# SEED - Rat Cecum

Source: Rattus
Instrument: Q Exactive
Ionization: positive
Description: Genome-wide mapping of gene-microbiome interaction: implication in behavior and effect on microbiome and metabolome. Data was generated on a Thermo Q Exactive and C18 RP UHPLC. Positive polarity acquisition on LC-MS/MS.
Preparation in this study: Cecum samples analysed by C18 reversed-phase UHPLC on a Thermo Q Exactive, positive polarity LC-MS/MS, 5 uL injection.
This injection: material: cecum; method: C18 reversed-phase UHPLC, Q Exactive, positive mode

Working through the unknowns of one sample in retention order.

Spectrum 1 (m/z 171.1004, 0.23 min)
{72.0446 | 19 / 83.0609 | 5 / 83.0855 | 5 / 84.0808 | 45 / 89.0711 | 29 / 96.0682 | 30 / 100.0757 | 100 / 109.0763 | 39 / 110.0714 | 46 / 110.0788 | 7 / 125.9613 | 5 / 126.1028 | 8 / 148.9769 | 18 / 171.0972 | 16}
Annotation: Precursor loses C2H5NO2 to 96.0682. Small ions: 126.1028 C6H12N3+, 110.0714 C5H8N3+, 109.0763 C6H9N2+, 100.0757 C5H10NO+, 83.0855 C6H11+.

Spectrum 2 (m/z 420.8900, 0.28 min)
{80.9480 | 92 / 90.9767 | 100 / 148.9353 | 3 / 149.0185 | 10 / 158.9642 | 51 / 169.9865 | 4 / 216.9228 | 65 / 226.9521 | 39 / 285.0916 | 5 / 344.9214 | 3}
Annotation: Reads as inorganic or metal-containing ion.

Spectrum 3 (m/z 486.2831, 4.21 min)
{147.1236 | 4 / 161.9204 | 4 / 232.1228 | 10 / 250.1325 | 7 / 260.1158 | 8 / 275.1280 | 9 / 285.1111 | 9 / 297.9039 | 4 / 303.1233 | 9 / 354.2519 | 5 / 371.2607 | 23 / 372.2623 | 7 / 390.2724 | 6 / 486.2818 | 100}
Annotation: The ion is C26H41NNaO6+. This ion alone may not settle the call.

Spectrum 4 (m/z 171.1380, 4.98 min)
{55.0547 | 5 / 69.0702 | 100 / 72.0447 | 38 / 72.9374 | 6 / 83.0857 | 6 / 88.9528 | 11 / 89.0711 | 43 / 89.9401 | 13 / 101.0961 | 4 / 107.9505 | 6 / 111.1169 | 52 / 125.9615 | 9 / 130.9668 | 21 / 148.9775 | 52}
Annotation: The ion is C10H19O2+.

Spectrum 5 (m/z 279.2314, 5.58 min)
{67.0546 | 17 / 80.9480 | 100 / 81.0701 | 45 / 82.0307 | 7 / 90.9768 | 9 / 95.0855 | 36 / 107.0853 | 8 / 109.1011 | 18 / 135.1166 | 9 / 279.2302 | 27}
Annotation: The ion is C18H31O2+.
Fragment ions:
67.0546 = C5H7+
81.0701 = C6H9+
95.0855 = C7H11+
107.0853 = C8H11+
109.1011 = C8H13+
135.1166 = C10H15+
279.2302 = precursor
